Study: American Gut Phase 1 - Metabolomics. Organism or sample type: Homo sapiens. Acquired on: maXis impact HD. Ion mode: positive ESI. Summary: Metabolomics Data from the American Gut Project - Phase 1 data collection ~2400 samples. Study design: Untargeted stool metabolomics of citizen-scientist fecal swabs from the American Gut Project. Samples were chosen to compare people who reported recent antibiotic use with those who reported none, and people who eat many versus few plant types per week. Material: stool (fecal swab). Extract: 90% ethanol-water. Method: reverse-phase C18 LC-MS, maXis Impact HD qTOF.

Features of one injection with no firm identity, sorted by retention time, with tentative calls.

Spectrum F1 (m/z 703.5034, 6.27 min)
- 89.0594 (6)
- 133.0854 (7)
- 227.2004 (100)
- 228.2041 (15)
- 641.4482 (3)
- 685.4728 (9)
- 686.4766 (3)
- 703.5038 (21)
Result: Ion formula probably C34H72NO13+. The selected precursor is its M+1 isotope peak. Estimated probability 0.69.

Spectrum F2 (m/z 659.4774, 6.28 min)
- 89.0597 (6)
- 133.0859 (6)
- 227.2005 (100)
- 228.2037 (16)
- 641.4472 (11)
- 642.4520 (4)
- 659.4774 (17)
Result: By mass alone: 133.0859 C6H13O3+, 89.0597 C4H9O2+. No formula scored well. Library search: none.

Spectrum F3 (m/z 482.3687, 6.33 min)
- 227.2004 (100) [C14H27O2+]
- 228.2041 (18)
- 465.3425 (14) [C24H49O8+]
- 482.3671 (7) [C24H52NO8+ precursor]
Result: [M+NH4]+ of C24H48O8; probably CCCCCCCCCCCC(=O)OCCOCCOCCOCCOCCOCCO or a near isomer. Estimated probability 0.77.
Chance of each structure for C24H48O8 [M+NH4]+: CCCCCCCCCCCC(=O)OCCOCCOCCOCCOCCOCCO 0.77; other 0.23

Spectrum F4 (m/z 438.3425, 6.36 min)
- 227.2001 (100) [C14H27O2+]
- 228.2044 (16)
- 421.3158 (10) [C22H45O7+]
Result: [M+NH4]+ of C22H44O7; probably CCCCCCCCCCCC(=O)OCCOCCOCCOCCOCCO or a near isomer. Likely class: Fatty Acyls. Estimated probability 0.75.
Chance of each structure for C22H44O7 [M+NH4]+: CCCCCCCCCCCC(=O)OCCOCCOCCOCCOCCO 0.75; other 0.25

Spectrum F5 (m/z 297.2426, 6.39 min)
- 81.0706 (9) [C6H9+]
- 83.0852 (11) [C6H11+]
- 95.0852 (20) [C7H11+]
- 99.0796 (11) [C6H11O+]
- 121.1005 (15) [C9H13+]
- 139.1093 (13)
- 153.1266 (13) [C10H17O+]
- 183.1399 (44)
- 184.1429 (11)
- 251.2348 (26)
- 252.2414 (9)
- 261.2230 (15)
- 279.2311 (100) [C18H31O2+]
- 280.2336 (43)
Result: Ion C18H33O3+, likely [M+H]+ of C18H32O3; structure open. Estimated probability 0.83.

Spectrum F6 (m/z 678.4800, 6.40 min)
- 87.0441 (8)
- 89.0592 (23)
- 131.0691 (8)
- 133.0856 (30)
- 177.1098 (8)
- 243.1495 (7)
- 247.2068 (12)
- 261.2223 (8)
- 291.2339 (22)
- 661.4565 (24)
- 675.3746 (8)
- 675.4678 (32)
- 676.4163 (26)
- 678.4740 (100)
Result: Ion formula probably C35H68NO11+. This scan alone may not settle the call.

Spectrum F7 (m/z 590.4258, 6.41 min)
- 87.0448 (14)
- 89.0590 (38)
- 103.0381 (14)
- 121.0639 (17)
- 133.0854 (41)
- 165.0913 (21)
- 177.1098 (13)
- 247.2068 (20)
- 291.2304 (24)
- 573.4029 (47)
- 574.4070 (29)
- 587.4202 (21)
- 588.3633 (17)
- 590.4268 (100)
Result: Ion formula C31H60NO9+; adduct and structure open. This scan alone may not settle the call.

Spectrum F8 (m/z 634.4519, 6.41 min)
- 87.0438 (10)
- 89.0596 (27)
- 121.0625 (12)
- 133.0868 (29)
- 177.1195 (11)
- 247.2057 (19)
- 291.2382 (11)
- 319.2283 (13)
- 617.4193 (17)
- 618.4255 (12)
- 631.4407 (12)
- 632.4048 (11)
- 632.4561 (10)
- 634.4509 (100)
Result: Ion formula C33H64NO10+; adduct and structure open.

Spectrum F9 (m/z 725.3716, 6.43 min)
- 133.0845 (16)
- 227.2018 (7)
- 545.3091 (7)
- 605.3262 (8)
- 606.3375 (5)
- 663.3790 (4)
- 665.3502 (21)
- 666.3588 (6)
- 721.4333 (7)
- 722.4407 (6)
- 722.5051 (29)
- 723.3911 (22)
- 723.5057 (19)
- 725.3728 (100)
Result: Ion formula probably C35H58NaO14+. This scan alone may not settle the call.

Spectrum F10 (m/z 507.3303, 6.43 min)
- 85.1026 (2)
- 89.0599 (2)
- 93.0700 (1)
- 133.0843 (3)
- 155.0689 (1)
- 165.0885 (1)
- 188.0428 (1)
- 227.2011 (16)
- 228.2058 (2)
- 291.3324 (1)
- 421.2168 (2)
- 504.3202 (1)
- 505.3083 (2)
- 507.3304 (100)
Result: By mass alone: 93.0700 C7H9+, 89.0599 C4H9O2+. No formula scored well. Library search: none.

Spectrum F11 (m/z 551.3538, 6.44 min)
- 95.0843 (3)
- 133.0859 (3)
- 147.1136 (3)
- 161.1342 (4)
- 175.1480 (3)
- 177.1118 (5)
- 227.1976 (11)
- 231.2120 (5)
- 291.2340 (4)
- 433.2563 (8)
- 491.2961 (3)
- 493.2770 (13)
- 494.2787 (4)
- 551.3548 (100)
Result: Ion formula probably C29H52NaO8+. This ion alone may not settle the call.

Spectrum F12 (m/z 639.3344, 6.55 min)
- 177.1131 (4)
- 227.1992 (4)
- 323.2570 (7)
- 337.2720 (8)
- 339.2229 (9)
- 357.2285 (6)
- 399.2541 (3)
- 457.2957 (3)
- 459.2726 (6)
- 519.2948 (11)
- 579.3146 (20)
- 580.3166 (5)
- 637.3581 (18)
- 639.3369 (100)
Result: Ion formula probably C31H52NaO12+. This scan alone may not settle the call.

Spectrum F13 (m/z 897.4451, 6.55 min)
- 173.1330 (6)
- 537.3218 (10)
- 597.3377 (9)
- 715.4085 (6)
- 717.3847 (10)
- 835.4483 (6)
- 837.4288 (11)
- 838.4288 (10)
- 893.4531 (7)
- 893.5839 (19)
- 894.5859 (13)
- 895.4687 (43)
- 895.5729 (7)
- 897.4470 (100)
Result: Ion formula probably C43H70NaO18+. This scan alone may not settle the call.

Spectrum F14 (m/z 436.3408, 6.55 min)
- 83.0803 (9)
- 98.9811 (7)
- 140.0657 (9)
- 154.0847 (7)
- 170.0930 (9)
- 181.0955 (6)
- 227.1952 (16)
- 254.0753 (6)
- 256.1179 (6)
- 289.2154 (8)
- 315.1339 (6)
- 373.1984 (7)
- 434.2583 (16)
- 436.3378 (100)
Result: Ion formula probably C24H47NNaO4+. This ion alone may not settle the call.

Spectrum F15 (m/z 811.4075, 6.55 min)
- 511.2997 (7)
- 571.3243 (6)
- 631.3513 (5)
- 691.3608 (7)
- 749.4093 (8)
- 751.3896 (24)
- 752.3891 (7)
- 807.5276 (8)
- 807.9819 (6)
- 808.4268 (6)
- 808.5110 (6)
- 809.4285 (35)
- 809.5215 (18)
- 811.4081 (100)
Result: Ion formula probably C39H64NaO16+. This scan alone may not settle the call.

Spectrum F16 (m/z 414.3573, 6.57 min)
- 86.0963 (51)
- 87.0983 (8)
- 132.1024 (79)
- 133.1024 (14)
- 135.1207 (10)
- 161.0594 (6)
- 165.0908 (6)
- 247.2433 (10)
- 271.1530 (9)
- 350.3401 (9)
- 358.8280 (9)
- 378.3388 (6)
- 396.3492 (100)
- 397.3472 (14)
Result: Ion formula probably C24H48NO4+. This ion alone may not settle the call.

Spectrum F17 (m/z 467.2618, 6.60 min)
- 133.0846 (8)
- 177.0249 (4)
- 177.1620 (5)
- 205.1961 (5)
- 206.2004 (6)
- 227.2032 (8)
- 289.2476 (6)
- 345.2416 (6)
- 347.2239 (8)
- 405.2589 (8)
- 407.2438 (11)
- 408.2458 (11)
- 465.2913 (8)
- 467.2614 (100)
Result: Ion formula probably C25H39O8+. This scan alone may not settle the call.

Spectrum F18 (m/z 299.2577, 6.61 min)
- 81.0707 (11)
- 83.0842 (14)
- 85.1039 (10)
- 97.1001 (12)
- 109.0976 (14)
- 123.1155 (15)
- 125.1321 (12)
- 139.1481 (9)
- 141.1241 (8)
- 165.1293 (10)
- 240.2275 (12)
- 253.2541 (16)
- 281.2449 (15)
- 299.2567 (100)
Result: Ion formula C18H35O3+; adduct and structure open.

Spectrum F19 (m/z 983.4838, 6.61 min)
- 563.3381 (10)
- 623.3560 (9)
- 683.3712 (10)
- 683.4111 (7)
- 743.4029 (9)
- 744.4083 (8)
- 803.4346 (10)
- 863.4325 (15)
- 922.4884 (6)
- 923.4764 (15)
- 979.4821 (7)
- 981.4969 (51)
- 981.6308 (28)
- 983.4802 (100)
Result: Ion formula C47H76NaO20+; adduct and structure open. This scan alone may not settle the call.

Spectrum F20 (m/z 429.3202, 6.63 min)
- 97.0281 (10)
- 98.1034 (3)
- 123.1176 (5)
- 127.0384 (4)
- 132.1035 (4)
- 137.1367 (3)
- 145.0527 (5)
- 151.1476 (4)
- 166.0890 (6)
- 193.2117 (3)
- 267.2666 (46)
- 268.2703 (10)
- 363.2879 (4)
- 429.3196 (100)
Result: Mass differences fit C6H10O5 to 267.2666. By mass alone: 151.1476 C11H19+, 97.0281 C5H5O2+. Tentative formulas, best first: C24H45O6+, score 0.29. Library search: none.

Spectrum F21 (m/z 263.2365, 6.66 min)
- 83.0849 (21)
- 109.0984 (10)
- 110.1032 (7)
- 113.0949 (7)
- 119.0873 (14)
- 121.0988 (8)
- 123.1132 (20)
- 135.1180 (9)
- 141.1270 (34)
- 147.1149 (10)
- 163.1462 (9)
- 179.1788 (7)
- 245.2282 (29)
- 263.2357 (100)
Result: Ion formula C18H31O+; adduct and structure open.

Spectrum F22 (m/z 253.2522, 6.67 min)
- 81.0699 (22) [C6H9+]
- 83.0854 (10) [C6H11+]
- 95.0853 (15) [C7H11+]
- 97.1008 (7) [C7H13+]
- 109.1011 (13) [C8H13+]
- 111.1166 (6) [C8H15+]
- 123.1164 (14) [C9H15+]
- 141.1268 (74) [C9H17O+]
- 151.1454 (4)
- 165.1645 (4)
- 169.1567 (5)
- 179.1772 (3)
- 235.2389 (20)
- 253.2531 (100) [C17H33O+ precursor]
Result: Ion C17H33O+, likely [M+H]+ of C17H32O; structure open. Estimated probability 0.90.

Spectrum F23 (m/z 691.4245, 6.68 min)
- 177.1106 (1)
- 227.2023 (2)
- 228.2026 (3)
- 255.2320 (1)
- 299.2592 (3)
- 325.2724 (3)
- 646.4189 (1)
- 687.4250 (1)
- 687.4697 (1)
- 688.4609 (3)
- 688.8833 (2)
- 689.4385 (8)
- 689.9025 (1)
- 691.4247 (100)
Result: Ion formula probably C33H64NaO13+. This ion alone may not settle the call.

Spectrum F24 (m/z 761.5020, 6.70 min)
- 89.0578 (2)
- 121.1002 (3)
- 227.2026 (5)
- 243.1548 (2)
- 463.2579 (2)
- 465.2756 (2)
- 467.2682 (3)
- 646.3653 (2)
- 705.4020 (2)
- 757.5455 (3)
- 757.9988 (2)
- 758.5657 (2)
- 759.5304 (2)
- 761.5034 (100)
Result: Ion formula probably C40H73O13+. This scan alone may not settle the call.

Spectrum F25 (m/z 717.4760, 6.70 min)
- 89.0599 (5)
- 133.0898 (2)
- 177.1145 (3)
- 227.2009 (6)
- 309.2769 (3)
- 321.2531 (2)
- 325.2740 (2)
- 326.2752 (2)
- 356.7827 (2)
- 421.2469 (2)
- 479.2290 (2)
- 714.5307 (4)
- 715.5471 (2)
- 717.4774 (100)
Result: Ion formula probably C38H69O12+. This scan alone may not settle the call.

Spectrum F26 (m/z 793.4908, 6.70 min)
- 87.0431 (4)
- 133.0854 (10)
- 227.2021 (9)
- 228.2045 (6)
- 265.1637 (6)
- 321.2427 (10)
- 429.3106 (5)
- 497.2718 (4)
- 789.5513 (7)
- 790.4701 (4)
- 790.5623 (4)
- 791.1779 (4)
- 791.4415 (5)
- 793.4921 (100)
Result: Ion formula C38H74NaO15+; adduct and structure open. This ion alone may not settle the call.

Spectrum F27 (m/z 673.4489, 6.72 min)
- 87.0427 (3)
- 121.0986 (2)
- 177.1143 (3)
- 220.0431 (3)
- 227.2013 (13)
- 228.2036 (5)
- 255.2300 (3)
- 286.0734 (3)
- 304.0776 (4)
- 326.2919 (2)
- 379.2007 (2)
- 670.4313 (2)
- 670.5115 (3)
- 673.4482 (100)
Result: Ion formula probably C36H65O11+. This scan alone may not settle the call.

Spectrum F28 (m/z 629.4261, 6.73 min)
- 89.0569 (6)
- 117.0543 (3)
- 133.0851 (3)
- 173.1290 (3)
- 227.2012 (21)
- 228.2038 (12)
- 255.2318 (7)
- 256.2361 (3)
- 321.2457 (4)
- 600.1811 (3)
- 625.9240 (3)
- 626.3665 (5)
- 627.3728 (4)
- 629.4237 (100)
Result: Ion formula probably C34H61O10+.

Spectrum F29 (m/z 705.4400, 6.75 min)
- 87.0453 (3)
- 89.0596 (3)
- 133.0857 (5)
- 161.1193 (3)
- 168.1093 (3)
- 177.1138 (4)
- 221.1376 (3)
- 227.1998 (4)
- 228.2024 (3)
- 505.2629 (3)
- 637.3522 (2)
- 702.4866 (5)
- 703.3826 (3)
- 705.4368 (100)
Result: Ion formula C34H66NaO13+; adduct and structure open. This scan alone may not settle the call.
